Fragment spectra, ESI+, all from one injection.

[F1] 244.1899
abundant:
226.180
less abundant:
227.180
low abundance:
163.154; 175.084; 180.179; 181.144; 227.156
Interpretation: Ion C13H26NO3+, likely [M+H]+ of C13H25NO3; structure open. This scan alone may not settle the call. Confidence 0.86. Elutes at 4.1 min.
Candidates for C13H25NO3 [M+H]+, with the chance of each: N-Undecanoylglycine, CCCCCCCCCCC(=O)NCC(=O)O 42%; none of these 58%
Peaks: m/z 226.180 C13H24NO2+ loss of H2O

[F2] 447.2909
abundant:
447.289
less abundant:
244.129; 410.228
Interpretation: Ion formula probably C21H44NaO8+. This ion alone may not settle the call. Elutes at 4.1 min.

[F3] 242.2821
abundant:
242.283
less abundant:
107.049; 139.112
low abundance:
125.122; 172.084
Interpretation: Ion formula probably C16H36N+. Elutes at 6.2 min.

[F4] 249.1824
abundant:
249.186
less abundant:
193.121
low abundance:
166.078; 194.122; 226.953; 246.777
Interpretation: Ion formula probably C16H25O2+. This scan alone may not settle the call. Elutes at 6.0 min.

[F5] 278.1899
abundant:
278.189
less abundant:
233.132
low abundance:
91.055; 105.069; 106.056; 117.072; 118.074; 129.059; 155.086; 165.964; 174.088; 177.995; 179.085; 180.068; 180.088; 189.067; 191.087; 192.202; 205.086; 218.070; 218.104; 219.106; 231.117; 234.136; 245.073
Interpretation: Ion formula C20H24N+; adduct and structure open. Likely class: Dibenzocycloheptenes. This scan alone may not settle the call. Confidence 0.97. Elutes at 4.2 min.
Peaks: m/z 278.189 C20H24N+ precursor; m/z 233.132 C18H17+ loss of C2H7N; m/z 191.087 C15H11+ loss of C5H13N; m/z 179.085 C14H11+ loss of C6H13N; m/z 155.086 C12H11+; m/z 105.069 C8H9+; m/z 91.055 C7H7+

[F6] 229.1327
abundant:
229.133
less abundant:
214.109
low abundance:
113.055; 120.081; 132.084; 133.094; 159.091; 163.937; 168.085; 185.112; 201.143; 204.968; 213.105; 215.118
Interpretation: Ion formula probably C14H17N2O+. Confidence 0.73. Elutes at 4.1 min.
Peaks: m/z 229.133 C14H17N2O+ precursor; m/z 215.118 C13H15N2O+ loss of CH2; m/z 159.091 C10H11N2+ loss of C4H6O; m/z 120.081 C8H10N+

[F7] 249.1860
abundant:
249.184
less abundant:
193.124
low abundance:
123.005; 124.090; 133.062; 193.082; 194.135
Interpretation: Ion formula probably C16H25O2+. This scan alone may not settle the call. Elutes at 5.9 min.

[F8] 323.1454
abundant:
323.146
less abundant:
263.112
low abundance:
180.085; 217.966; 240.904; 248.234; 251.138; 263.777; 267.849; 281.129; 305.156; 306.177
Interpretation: Ion formula probably C15H24NaO6+. This scan alone may not settle the call. Elutes at 5.0 min.

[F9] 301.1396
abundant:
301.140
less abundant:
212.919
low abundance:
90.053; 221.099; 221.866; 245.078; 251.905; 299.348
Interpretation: Ion formula probably C16H22NaO4+. This scan alone may not settle the call. Elutes at 6.3 min.

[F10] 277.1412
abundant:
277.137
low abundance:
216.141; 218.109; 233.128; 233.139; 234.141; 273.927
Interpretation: Ion formula C14H22NaO4+; adduct and structure open. This ion alone may not settle the call. Elutes at 4.5 min.

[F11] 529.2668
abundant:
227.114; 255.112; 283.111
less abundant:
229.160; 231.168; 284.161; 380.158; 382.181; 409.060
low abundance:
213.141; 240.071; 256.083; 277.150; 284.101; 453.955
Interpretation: Ion formula probably C27H37N4O7+. This ion alone may not settle the call. Confidence 0.54. Elutes at 3.9 min.
Peaks: m/z 380.158 C21H22N3O4+; m/z 284.101 C15H14N3O3+; m/z 283.111 C21H15O+; m/z 277.150 C10H21N4O5+; m/z 255.112 C15H15N2O2+; m/z 231.168 C11H23N2O3+; m/z 229.160 C16H21O+

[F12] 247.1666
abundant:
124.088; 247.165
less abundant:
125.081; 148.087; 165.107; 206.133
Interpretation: Ion formula probably C12H19N6+. This scan alone may not settle the call. Confidence 0.85. Elutes at 6.4 min.
Peaks: m/z 247.165 C12H19N6+ precursor; m/z 148.087 C8H10N3+ loss of C4H9N3; m/z 125.081 C5H9N4+; m/z 124.088 C6H10N3+

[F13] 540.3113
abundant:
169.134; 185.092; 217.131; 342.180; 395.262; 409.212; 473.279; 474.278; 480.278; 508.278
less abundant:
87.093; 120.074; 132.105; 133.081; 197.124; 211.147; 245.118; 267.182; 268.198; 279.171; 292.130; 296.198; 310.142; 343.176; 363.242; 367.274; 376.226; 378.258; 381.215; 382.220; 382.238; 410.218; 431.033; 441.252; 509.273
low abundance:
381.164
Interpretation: Neutral losses: CH5N to 509.273, C6H10O5 to 378.258. Small ions: 87.093 C4H11N2+. Formula: undetermined. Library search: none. Elutes at 4.1 min.

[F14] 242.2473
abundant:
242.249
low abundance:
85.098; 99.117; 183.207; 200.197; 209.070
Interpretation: Ion formula C15H32NO+; adduct and structure open. This scan alone may not settle the call. Elutes at 6.7 min.

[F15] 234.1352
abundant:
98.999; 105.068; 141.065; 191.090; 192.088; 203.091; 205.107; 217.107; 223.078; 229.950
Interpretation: Ion formula probably C18H17+. The selected precursor is its M+1 isotope peak. Elutes at 4.1 min.

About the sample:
Source: Staphylococcus aureus
MS platform: maXis
Study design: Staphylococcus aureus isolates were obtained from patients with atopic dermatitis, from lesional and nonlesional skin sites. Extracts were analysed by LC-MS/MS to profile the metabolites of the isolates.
Clinical group: atopic dermatitis
Material: bacterial isolate extract
Extract: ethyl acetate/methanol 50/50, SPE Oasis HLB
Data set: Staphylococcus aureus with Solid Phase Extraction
